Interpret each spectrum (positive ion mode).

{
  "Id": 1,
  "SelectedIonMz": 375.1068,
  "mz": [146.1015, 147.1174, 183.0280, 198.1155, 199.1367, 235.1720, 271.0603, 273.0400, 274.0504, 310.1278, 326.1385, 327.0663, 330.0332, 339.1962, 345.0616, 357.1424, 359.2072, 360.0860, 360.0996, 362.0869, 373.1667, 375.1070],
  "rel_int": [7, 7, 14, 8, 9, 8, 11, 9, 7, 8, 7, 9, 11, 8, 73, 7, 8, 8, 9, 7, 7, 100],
  "ion": ["", "C11H15+", "C8H7O5+ (C11H12O3 lost)", "", "", "", "C15H11O5+ (C4H8O3 lost)", "C14H9O6+ (C5H10O2 lost)", "", "", "", "", "", "", "C17H13O8+ (C2H6 lost)", "", "", "C18H16O8+•", "", "", "", "C19H19O8+ precursor"]
}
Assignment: Tentative composition C19H19O8+. (p = 0.87). tR 234 s.
Candidates for C19H18O8 [M+H]+, with the chance of each: Ternatin, COc1cc(-c2oc3c(OC)c(OC)cc(O)c3c(=O)c2OC)ccc1O, p=10% | 2-(3,5-dihydroxyphenyl)-5,6,7,8-tetramethoxychromen-4-one, COc1c(OC)c(OC)c2c(=O)cc(-c3cc(O)cc(O)c3)oc2c1OC, p=5% | 8-Methoxycirsilineol, COc1cc(-c2cc(=O)c3c(O)c(OC)c(OC)c(OC)c3o2)ccc1O, p=4% | none of these, p=81%

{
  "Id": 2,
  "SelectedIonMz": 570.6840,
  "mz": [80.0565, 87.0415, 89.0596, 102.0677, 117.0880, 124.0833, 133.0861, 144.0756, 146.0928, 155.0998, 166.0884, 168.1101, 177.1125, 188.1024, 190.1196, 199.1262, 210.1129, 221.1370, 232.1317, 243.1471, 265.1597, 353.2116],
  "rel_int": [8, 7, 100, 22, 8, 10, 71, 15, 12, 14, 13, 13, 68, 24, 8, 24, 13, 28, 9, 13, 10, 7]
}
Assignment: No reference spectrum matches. No confident formula. Fragments with one fitting formula: 133.0861 C6H13O3+, 89.0596 C4H9O2+. Possible markers: 133.0861 (polyethylene glycol unit), 89.0596 (polyethylene glycol unit). tR 234 s.

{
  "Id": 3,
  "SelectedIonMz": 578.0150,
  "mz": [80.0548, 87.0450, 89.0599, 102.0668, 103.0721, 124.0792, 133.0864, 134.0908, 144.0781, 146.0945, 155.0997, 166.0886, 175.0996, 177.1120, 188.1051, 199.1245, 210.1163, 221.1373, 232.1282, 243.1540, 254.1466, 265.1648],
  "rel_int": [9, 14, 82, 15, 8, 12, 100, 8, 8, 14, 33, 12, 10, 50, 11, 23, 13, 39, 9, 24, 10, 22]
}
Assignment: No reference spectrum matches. No confident formula. Fragments with one fitting formula: 133.0864 C6H13O3+, 89.0599 C4H9O2+, 87.0450 C4H7O2+. Possible markers: 133.0864 (polyethylene glycol unit), 89.0599 (polyethylene glycol unit). tR 235 s.

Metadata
Organism or sample type: Homo sapiens
MS platform: maXis impact HD
Preparation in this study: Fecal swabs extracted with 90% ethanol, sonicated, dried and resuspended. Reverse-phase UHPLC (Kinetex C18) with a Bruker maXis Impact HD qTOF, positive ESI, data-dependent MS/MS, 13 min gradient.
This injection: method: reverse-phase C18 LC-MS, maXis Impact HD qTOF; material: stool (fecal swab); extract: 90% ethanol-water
Project: American Gut Phase 1 - Metabolomics
Keywords: human, stool, fecal, metabolome
